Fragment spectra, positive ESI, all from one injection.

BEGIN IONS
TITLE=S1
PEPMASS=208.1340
79.055 6 C6H7+
86.098 11
93.070 6 C7H9+
94.063 5
97.077 6
98.060 30 C5H8NO+
103.054 15 C8H7+
107.083 3
108.080 5 C7H10N+
108.959 6
109.066 6
112.031 6
114.093 17
118.066 4 C8H8N+ loss of C4H10O2
120.081 100 C8H10N+ loss of C4H8O2
130.071 7
132.058 6
138.127 25 C9H16N+ loss of C3H2O2
138.965 4
146.055 3
146.999 6
147.051 3
147.093 7
150.060 6
152.105 4
154.076 17
155.152 9
162.056 6
166.128 5
167.147 5
176.984 5
183.148 18
188.058 3
197.164 5
END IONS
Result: Ion formula C12H18NO2+; adduct and structure open. This scan alone may not settle the call. Estimated probability 0.98. It comes off at 162 s.

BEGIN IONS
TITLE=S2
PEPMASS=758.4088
86.097 4 C5H12N+
153.062 3
169.093 3
199.103 5 C4H15N4O5+
200.108 3
214.144 3
217.135 12
218.141 6 C11H16N5+
227.103 18
228.104 7
229.116 4
245.128 15 C14H17N2O2+
245.161 3
247.133 5
268.164 7
324.154 3
326.173 3
329.149 3
342.182 5 C19H24N3O3+
344.181 100
345.181 14
374.169 3
399.128 3
400.182 5
415.186 3
415.237 3
450.149 3
471.223 6
491.250 9 C24H35N4O7+
505.197 3
521.160 3
588.305 28
589.300 12
590.315 3
715.406 4
758.402 5 precursor
END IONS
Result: Likely formula C37H55N7O10 ([M+H]+, ion C37H56N7O10+). Class: Carboxylic acids and derivatives. Estimated probability 0.85. It comes off at 166 s.
Candidates for C37H55N7O10 [M+H]+, with the chance of each: CC(NC(=O)C(N)C(C)C)C(=O)N1CCCC1C(=O)NC(Cc1ccccc1)C(=O)N1CCCC1C(=O)NC(CCC(=O)O)C(=O)NC(C(=O)O)C(C)C (in silico): 0.22 | none of these: 0.78

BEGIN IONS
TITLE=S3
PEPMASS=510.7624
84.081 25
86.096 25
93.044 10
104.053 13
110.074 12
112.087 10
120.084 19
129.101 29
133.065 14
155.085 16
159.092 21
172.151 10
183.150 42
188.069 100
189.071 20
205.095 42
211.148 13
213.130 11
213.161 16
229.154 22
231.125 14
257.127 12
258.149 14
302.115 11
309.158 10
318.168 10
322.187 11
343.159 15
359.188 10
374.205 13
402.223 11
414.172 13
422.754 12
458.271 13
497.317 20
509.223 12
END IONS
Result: Low-mass fragments fit 155.085 C12H11+, 112.087 C5H10N3+, 93.044 C5H5N2+, 86.096 C5H12N+, 84.081 C5H10N+. Possible markers: 86.096 (leucine or isoleucine immonium), 84.081 (lysine or pipecolate immonium). It comes off at 160 s.

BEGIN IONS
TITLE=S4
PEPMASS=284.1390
91.982 3
106.066 3
110.071 2
110.103 3
118.066 4
119.086 3
122.097 3
125.078 3
128.003 2
130.066 100 C9H8N+
131.068 13
132.081 14 C9H10N+
133.065 3
133.088 4
137.023 3
139.087 3
142.071 4
153.067 3
156.090 3
165.108 5
166.117 4
167.022 3
168.079 3
170.060 3
179.044 2
180.079 2
192.070 4
194.034 4
225.068 3
225.140 3
235.008 3
237.012 2
238.098 3
239.152 5
267.030 3
268.180 4
END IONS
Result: [M+H]+ of C16H17N3O2; a weak lead is cyclo(L-Trp-L-Pro), O=C1NC(Cc2c[nH]c3ccccc23)C(=O)N2CCCC12 or something close to it. Estimated probability 0.56. It comes off at 166 s.
Candidates for C16H17N3O2 [M+H]+, with the chance of each: cyclo(L-Trp-L-Pro), O=C1NC(Cc2c[nH]c3ccccc23)C(=O)N2CCCC12: 0.56 | CC=C1NC(=O)C(Cc2c[nH]c3ccccc23)N(C)C1=O: 0.03 | none of these: 0.41

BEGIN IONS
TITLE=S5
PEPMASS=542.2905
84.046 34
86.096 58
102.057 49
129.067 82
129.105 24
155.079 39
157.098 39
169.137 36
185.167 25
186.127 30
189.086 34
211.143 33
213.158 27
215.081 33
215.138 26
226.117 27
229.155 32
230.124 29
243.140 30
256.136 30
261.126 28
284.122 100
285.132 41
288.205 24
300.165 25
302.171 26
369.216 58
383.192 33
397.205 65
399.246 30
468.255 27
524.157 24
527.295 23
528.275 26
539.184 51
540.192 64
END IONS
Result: Low-mass fragments fit 86.096 C5H12N+. Possible markers: 86.096 (leucine or isoleucine immonium). It comes off at 155 s.

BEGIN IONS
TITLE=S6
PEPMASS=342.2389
84.043 5 C4H6NO+
84.082 9
86.096 100 C5H12N+
98.061 5
112.090 9
120.080 18 C8H10N+
127.092 6
134.095 5
137.062 7
139.095 5
149.107 6 C9H13N2+
155.081 13 C7H11N2O2+
166.087 6
168.074 6
169.109 20
177.075 6
181.095 14
183.149 66 C10H19N2O+
185.164 12 C10H21N2O+
186.136 8
197.059 5
197.100 13
199.182 15
205.105 5
209.094 8
211.143 8 C11H19N2O2+
214.131 38
215.139 6 C10H19N2O3+
219.114 6
229.152 41
230.161 10
245.190 15 C15H23N3+•
263.104 7
282.117 6
288.845 6
318.159 5
END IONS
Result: Likely formula C17H31N3O4 ([M+H]+, ion C17H32N3O4+). Class: Carboxylic acids and derivatives. Estimated probability 0.80. It comes off at 155 s.
Candidates for C17H31N3O4 [M+H]+, with the chance of each: Pro-Ile-Ile, CCC(C)C(NC(=O)C(NC(=O)C1CCCN1)C(C)CC)C(=O)O: 0.19 | diprotin A, CCC(C)C(N)C(=O)N1CCCC1C(=O)NC(C(=O)O)C(C)CC: 0.08 | Leu-Pro-Ile, CCC(C)C(NC(=O)C1CCCN1C(=O)C(N)CC(C)C)C(=O)O: 0.08 | Ile-Pro-Leu, CCC(C)C(N)C(=O)N1CCCC1C(=O)NC(CC(C)C)C(=O)O: 0.03 | none of these: 0.62

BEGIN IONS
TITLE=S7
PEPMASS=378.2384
86.096 55 C5H12N+
87.105 10
96.081 11 C6H10N+
98.064 9
104.054 8
120.080 100 C8H10N+
129.075 8
129.102 9 C6H13N2O+
131.091 9
132.079 16
132.102 13 C6H14NO2+
142.112 11
155.077 12
155.099 8
157.055 9
170.051 9
173.076 9
175.125 8
183.162 8
185.166 15 C10H21N2O+
186.099 10
186.174 10
201.115 16 C13H15NO+•
203.018 8
213.104 12
217.139 22
236.045 8
243.174 13 C17H23O+
245.142 9
263.139 15 C14H19N2O3+
265.078 8
290.954 9
305.030 9
324.115 9
331.107 16
332.137 9
END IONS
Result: Best ion formula, uncertain: C20H32N3O4+. Estimated probability 0.57. It comes off at 162 s.

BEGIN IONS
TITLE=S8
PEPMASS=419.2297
86.097 15 C5H12N+
110.071 12 C5H8N3+
111.092 10 C6H11N2+
120.081 43 C8H10N+
127.087 50 C6H11N2O+
128.071 6 C6H10NO2+
129.105 15
132.048 6
136.077 9
138.056 7
143.043 8
143.087 7
143.117 6 C7H15N2O+
155.081 57 C7H11N2O2+
156.082 9
157.100 11
159.093 11
163.085 6
166.086 10 C9H12NO2+
178.087 7 C10H12NO2+
194.080 6
195.079 7
197.129 6 C10H17N2O2+
201.126 11 C12H15N3+•
213.128 6 C15H17O+
217.129 16 C8H17N4O3+
240.100 6
245.133 8 C19H17+
263.141 100
264.147 12
266.152 6
274.128 9
306.142 7
311.174 7 C19H23N2O2+
320.161 13 C16H22N3O4+ loss of C5H9NO
321.166 6
END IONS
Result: Likely formula C21H30N4O5 ([M+H]+, ion C21H31N4O5+). This scan alone may not settle the call. Estimated probability 0.90. It comes off at 154 s.
Candidates for C21H30N4O5 [M+H]+, with the chance of each: CC(C)C(N)C(=O)NCC(=O)N1CCCC1C(=O)NC(Cc1ccccc1)C(=O)O (in silico): 0.16 | none of these: 0.84

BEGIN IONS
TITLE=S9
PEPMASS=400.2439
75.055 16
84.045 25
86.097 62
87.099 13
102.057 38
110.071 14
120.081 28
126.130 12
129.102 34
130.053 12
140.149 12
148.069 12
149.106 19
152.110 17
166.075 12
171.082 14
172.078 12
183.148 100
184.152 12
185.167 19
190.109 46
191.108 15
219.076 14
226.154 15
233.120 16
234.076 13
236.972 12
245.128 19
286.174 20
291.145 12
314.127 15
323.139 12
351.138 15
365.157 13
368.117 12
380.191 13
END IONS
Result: Best ion formula, uncertain: C19H34N3O6+. This scan alone may not settle the call. It comes off at 161 s.

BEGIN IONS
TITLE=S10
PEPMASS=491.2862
84.081 16 C5H10N+
86.096 37 C5H12N+
102.054 8
114.093 9
120.080 11 C8H10N+
123.043 8
127.088 22
129.102 8 C6H13N2O+
136.076 80 C8H10NO+
143.118 9 C7H15N2O+
155.084 8
157.098 10
165.056 23 C12H7N+•
173.124 11
174.098 7
182.084 43 C12H10N2+•
183.148 15
197.079 7
197.128 16 C10H17N2O2+
207.090 14 C11H13NO3+•
211.145 7 C11H19N2O2+
223.110 12 C14H13N3+•
229.154 100 C11H21N2O3+
230.161 25
233.165 8 C14H21N2O+
235.142 19
245.111 8
255.160 7
263.109 9
263.144 23 C19H19O+
267.132 9
269.118 7 C17H17O3+
283.114 9
295.108 12
298.128 7 C14H20NO6+
398.160 7
END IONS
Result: Best ion formula, uncertain: C25H39N4O6+. Estimated probability 0.75. It comes off at 156 s.
Candidates for C25H38N4O6 [M+H]+, with the chance of each: tyrosyl-l-valyl-l-prolyl-l-leucine, CC(C)CC(NC(=O)C1CCCN1C(=O)C(NC(=O)C(N)Cc1ccc(O)cc1)C(C)C)C(=O)O: 0.32 | CCC(C)C(NC(=O)C1CCCN1C(=O)C(NC(=O)C(N)Cc1ccc(O)cc1)C(C)C)C(=O)O (in silico): 0.03 | none of these: 0.65

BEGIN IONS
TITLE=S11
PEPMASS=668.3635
84.043 14
86.097 28 C5H12N+
120.078 9
129.105 17
136.075 11 C8H10NO+
155.083 22
156.076 12 C6H10N3O2+
185.093 11 C8H13N2O3+
185.117 10 C10H17O3+
189.080 9
196.114 9
199.109 8
201.124 8 C9H17N2O3+
212.102 50 C9H14N3O3+
213.118 12
215.139 16 C10H19N2O3+
229.156 100 C14H19N3+•
230.159 17
232.137 9
243.119 9
261.118 8
274.113 8 C8H20NO9+
284.129 8 C17H18NO3+
286.176 19
294.157 17 C13H20N5O3+
318.153 8
343.205 13
344.145 11
351.196 9 C23H27O3+
355.144 10
358.203 11
371.151 8
399.230 8
440.252 29
502.796 8
630.316 8
END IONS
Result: Likely formula C30H49N7O10 ([M+H]+, ion C30H50N7O10+). This scan alone may not settle the call. Estimated probability 0.77. It comes off at 156 s.

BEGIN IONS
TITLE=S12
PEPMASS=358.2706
84.080 10 C5H10N+
86.097 100 C5H12N+
91.054 6 C7H7+
95.085 5 C7H11+
102.091 7 C5H12NO+
121.070 11
126.091 5 C7H12NO+
130.087 5 C6H12NO2+
132.080 5 C9H10N+
134.963 5
137.063 13
138.057 6
144.118 6
153.108 6
155.056 5
157.075 6
157.099 7
159.079 7
166.127 5
183.081 6 C13H11O+
190.087 5 C11H12NO2+
196.063 6
198.075 5
199.181 17 C11H23N2O+
200.184 5
202.073 5
202.135 6
223.180 5 C13H23N2O+
227.076 8
252.142 5
258.025 6
269.137 6
311.081 5
313.068 6
314.156 6
347.046 6
END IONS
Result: Best ion formula, uncertain: C18H36N3O4+. Estimated probability 0.80. It comes off at 166 s.
Candidates for C18H35N3O4 [M+H]+, with the chance of each: Leu-leu-leu, CC(C)CC(N)C(=O)NC(CC(C)C)C(=O)NC(CC(C)C)C(=O)O: 0.22 | Ile-Ile-Ile, CCC(C)C(N)C(=O)NC(C(=O)NC(C(=O)O)C(C)CC)C(C)CC: 0.07 | CC(C)CC(N)C(=O)NC(C(=O)NC(CC(C)C)C(=O)O)C(C)(C)C: 0.05 | Leu-Ile-Ile, CCC(C)C(NC(=O)C(NC(=O)C(N)CC(C)C)C(C)CC)C(=O)O: 0.04 | Leu-Leu-Ile, CCC(C)C(NC(=O)C(CC(C)C)NC(=O)C(N)CC(C)C)C(=O)O: 0.04 | none of these: 0.58

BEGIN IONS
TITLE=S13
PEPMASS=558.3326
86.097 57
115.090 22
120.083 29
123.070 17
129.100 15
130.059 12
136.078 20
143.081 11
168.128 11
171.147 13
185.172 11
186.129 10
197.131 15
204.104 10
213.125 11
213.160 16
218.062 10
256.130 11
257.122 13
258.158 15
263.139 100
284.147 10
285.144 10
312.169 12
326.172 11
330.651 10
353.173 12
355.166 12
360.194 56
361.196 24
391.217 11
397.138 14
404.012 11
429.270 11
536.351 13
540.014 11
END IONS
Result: [M+H]+ of C34H43N3O4, probably Cc1cc(CCCC(CC(=O)NO)C(=O)NC(C(=O)NC(C)c2ccccc2)C(C)(C)C)ccc1-c1ccccc1. It comes off at 165 s.

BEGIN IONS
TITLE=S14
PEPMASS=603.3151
84.081 9 C5H10N+
86.061 12
86.099 28
87.061 7
87.103 8
97.028 7 C5H5O2+
99.090 8
116.070 16
120.081 14 C8H10N+
125.075 7
127.085 8
132.101 8
143.079 16
155.081 16 C7H11N2O2+
156.076 8 C6H10N3O2+
169.099 8
171.078 19 C10H9N3+•
183.078 10
197.103 13
197.129 7 C10H17N2O2+
213.088 8 C10H9N6+
217.129 7 C8H17N4O3+
226.115 9 C5H16N5O5+
245.128 7 C14H17N2O2+
257.103 8
263.140 100 C14H19N2O3+
264.138 23 C18H18NO+
287.138 8
306.115 7
320.160 22 C16H22N3O4+
321.164 7
341.177 9 C10H25N6O7+
399.196 7
401.215 10
433.209 61 C21H29N4O6+
434.212 15
END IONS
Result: Likely formula C29H42N6O8 ([M+H]+, ion C29H43N6O8+). Class: Carboxylic acids and derivatives. This scan alone may not settle the call. Estimated probability 0.91. It comes off at 159 s.

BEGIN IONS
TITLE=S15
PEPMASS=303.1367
75.059 6
84.045 28 C4H6NO+
84.081 7 C5H10N+
86.098 74
102.059 7
110.068 7
120.081 29 C8H10N+
126.036 8 C6H8NS+
126.053 9
126.130 9
127.058 6 C7H11S+
129.064 7
129.102 9 C6H13N2O+
130.053 41 C8H6N2+•
132.100 11
142.121 11
143.121 20
144.048 28 C6H10NOS+
146.046 6 C5H8NO4+
148.061 21 C5H10NO4+
154.122 32 C9H16NO+
156.103 6
158.096 6 C11H12N+
159.091 7 C10H11N2+
167.090 7 C10H15S+
172.041 13
172.097 12 C8H14NO3+
190.054 100 C7H12NO3S+
190.117 7
209.079 6
233.071 6
241.079 10
272.110 8
283.104 7
294.066 6
303.141 8
END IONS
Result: Best ion formula, uncertain: C13H23N2O4S+. Class: Carboxylic acids and derivatives. Estimated probability 0.55. It comes off at 155 s.

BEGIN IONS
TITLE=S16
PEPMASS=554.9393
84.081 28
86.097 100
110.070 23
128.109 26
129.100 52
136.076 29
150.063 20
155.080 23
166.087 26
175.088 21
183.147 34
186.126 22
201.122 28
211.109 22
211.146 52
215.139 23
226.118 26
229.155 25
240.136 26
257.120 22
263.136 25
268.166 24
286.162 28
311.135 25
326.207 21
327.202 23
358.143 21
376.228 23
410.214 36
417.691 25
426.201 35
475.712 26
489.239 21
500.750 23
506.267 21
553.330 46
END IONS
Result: Low-mass fragments fit 136.076 C8H10NO+, 86.097 C5H12N+, 84.081 C5H10N+. Possible markers: 136.076 (tyrosine immonium), 86.097 (leucine or isoleucine immonium), 84.081 (lysine or pipecolate immonium). It comes off at 156 s.

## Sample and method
Organism: Propionibacterium acidifaciens
MS platform: maXis
Run details: time: 72 h anaerobic incubation; medium: fecal culture medium with bile salts; extract: methanol; method: polar C18 reverse phase, positive ESI, maXis Q-ToF; material: bacterial culture; strain: Propionibacterium acidifaciens F0233
Title: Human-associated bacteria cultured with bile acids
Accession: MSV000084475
